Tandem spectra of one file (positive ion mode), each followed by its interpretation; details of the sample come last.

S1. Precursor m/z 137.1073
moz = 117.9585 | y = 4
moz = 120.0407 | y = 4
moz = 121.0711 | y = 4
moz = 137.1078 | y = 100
Ion C8H13N2+, likely [M+H]+ of C8H12N2; structure open. RT 14.1 min.

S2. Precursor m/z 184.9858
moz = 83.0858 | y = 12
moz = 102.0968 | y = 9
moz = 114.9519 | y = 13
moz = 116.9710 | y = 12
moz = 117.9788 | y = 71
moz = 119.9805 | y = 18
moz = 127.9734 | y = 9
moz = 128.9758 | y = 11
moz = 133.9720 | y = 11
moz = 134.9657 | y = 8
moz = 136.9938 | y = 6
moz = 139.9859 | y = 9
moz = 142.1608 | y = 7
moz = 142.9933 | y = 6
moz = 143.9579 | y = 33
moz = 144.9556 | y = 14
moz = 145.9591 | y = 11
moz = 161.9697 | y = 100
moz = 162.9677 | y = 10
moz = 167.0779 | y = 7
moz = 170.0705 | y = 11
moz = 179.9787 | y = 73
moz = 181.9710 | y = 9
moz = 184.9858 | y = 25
Likely inorganic or metal-containing ion. RT 13.8 min.

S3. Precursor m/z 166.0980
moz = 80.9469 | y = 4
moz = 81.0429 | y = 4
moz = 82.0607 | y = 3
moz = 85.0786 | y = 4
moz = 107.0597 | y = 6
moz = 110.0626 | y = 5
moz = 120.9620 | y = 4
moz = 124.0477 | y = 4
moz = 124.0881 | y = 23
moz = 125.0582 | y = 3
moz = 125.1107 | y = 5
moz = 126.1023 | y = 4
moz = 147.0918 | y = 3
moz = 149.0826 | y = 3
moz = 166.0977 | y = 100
Composition C8H12N3O+; not identified further. This scan alone may not settle the call. RT 13.9 min.

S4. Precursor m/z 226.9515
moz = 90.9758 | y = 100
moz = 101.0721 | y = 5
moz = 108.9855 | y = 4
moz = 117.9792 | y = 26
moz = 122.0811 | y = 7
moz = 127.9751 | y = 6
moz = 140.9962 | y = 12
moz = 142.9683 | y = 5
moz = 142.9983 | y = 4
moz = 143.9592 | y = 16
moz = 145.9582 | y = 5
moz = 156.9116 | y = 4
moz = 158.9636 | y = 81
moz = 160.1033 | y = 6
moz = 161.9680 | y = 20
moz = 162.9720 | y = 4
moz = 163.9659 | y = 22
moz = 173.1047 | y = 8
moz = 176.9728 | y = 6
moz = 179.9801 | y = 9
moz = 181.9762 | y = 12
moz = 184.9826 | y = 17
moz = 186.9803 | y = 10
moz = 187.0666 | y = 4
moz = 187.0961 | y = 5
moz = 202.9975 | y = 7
Likely inorganic or metal-containing ion. This scan alone may not settle the call. RT 13.8 min.

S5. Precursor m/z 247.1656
moz = 92.0499 | y = 7 | ion = C6H6N+
moz = 124.0866 | y = 100 | ion = C6H10N3+
moz = 148.0857 | y = 13 | ion = C8H10N3+ (loss of C4H9N3)
moz = 152.0644 | y = 7
moz = 158.1152 | y = 4
moz = 158.9409 | y = 4
moz = 164.0811 | y = 8
moz = 165.1104 | y = 10
moz = 166.1182 | y = 6
moz = 173.1050 | y = 8
moz = 178.9797 | y = 8
moz = 188.1161 | y = 5
moz = 189.1124 | y = 12 | ion = C10H13N4+ (loss of C2H6N2)
moz = 237.8902 | y = 8
moz = 247.1651 | y = 14 | ion = C12H19N6+ precursor
Best ion formula, uncertain: C12H19N6+. This scan alone may not settle the call. RT 14.0 min.

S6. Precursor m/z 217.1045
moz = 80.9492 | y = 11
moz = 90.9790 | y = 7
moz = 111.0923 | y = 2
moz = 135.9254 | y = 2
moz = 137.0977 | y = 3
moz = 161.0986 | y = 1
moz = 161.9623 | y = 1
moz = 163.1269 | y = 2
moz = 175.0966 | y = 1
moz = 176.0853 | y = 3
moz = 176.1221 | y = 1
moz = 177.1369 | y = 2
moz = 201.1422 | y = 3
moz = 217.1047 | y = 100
Likely inorganic or metal-containing ion. This scan alone may not settle the call. RT 14.5 min.

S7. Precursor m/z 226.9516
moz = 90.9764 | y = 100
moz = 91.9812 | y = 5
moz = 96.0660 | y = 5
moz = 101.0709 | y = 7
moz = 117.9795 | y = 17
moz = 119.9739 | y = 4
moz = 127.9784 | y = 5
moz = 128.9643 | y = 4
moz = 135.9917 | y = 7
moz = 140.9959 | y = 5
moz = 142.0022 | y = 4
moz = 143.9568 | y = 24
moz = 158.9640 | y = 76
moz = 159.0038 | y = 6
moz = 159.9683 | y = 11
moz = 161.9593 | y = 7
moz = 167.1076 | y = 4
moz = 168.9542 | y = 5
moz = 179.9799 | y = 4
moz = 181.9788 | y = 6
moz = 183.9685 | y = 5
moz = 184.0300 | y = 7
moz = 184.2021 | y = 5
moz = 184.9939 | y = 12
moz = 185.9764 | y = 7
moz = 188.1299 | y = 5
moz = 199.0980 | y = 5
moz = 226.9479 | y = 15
Likely salt cluster ion: C3HO4F3Na3+. This scan alone may not settle the call. RT 14.3 min.

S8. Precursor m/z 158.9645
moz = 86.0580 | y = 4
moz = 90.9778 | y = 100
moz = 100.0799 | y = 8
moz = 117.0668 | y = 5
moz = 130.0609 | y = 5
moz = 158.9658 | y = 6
Likely salt cluster ion: C2H2O4Na3+. RT 14.3 min.

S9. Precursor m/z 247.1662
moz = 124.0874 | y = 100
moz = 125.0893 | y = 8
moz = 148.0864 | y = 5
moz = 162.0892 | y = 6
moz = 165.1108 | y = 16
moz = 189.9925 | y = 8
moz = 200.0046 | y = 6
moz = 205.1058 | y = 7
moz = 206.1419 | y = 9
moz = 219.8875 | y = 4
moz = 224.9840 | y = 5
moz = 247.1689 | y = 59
Possibly a dimer of the ion at 124.0874. No confident formula. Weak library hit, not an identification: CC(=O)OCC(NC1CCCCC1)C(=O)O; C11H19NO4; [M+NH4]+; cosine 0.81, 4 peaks. RT 14.5 min.

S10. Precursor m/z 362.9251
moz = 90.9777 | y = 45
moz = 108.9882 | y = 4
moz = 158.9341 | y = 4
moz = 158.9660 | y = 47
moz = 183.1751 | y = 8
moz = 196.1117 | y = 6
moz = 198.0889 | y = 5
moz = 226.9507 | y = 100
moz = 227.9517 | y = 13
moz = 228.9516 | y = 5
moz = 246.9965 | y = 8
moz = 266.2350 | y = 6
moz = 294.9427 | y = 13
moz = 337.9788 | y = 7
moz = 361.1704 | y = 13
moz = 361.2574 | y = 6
Likely inorganic or metal-containing ion. RT 14.6 min.

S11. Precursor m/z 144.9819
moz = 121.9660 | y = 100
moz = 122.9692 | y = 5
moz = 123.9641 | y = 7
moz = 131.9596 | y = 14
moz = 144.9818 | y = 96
Likely inorganic or metal-containing ion. RT 14.3 min.

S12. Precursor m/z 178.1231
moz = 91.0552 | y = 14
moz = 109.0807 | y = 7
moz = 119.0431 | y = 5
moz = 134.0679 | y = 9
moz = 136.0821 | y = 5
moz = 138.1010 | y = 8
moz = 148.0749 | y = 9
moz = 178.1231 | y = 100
Ion C11H16NO+, likely [M+H]+ of C11H15NO; structure open. RT 13.9 min.

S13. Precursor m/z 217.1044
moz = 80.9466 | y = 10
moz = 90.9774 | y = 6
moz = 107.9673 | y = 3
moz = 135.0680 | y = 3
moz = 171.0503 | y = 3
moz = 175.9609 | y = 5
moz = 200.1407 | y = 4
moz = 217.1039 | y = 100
Likely inorganic or metal-containing ion. This scan alone may not settle the call. RT 13.9 min.

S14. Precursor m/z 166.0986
moz = 85.0403 | y = 6 | ion = C3H5N2O+ (loss of C5H7N)
moz = 120.0883 | y = 6
moz = 123.0948 | y = 4
moz = 124.0872 | y = 40 | ion = C6H10N3+ (loss of C2H2O)
moz = 125.0882 | y = 8
moz = 126.0989 | y = 5
moz = 147.9266 | y = 4
moz = 148.0886 | y = 17
moz = 166.0977 | y = 100 | ion = C8H12N3O+ precursor
Best ion formula, uncertain: C8H12N3O+. RT 14.5 min.
Structure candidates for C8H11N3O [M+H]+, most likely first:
- N-(4,6-dimethylpyrimidin-2-yl)acetamide, CC(=O)Nc1nc(C)cc(C)n1 (19%)
- something else (81%)

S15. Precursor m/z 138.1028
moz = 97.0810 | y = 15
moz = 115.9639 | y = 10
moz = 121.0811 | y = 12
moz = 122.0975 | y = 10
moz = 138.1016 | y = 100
Best ion formula, uncertain: C7H12N3+. RT 14.1 min.

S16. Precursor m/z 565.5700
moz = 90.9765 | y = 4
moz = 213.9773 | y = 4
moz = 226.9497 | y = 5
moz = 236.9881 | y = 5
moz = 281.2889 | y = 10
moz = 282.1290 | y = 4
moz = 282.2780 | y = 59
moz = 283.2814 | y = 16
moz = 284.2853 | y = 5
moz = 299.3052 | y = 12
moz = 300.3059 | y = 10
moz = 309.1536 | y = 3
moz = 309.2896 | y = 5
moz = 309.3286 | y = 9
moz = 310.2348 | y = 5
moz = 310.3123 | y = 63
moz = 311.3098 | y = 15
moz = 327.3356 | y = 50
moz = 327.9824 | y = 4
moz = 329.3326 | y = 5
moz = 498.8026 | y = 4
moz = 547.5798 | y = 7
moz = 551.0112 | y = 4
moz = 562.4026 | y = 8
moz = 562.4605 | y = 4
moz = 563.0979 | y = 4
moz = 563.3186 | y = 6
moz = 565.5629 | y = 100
Composition C36H73N2O2+; not identified further. This scan alone may not settle the call. RT 14.3 min.

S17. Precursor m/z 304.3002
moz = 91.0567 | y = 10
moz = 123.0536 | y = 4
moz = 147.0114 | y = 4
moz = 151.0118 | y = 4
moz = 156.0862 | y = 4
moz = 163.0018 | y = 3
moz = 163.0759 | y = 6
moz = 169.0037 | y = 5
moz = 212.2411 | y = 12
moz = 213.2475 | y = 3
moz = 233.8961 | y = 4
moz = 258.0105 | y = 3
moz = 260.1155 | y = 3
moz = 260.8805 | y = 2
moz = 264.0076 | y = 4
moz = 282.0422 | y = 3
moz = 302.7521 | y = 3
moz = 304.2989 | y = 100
Best ion formula, uncertain: C21H38N+. RT 14.1 min.

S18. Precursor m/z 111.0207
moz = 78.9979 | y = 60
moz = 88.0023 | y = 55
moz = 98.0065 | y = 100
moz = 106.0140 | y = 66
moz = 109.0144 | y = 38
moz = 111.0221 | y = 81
Best ion formula, uncertain: C2H8O3P+. This scan alone may not settle the call. RT 14.1 min.

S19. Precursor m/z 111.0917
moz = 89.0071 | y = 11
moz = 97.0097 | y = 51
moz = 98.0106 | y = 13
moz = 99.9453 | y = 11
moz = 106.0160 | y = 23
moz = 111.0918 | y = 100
Best ion formula, uncertain: C6H11N2+. RT 13.8 min.

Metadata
Organism: Mus musculus
Mass spectrometer: maXis
Data set: CalTech murine model autism study
Repository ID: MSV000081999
